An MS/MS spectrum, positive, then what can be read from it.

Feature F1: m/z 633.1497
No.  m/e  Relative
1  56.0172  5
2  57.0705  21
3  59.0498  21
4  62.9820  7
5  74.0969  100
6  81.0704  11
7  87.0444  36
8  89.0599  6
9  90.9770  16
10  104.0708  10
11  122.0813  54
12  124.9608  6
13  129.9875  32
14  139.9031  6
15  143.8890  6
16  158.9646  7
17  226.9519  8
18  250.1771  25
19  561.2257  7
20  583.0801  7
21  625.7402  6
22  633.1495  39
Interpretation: By mass alone: 122.0813 C4H12NO3+, 104.0708 C4H10NO2+, 89.0599 C4H9O2+, 87.0444 C4H7O2+, 81.0704 C6H9+, 74.0969 C4H12N+, 59.0498 C3H7O+, 57.0705 C4H9+. No formula scored well. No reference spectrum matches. RT = 634 s

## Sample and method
Source given for the study: environmental samples
Acquired on: Q Exactive HF
Preparation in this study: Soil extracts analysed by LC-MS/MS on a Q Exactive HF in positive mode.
Method: positive mode LC-MS/MS, Q Exactive HF
Material: forest soil
Setting: forest
Data set: Tuebingen Forest Soil Meta-Metabolome
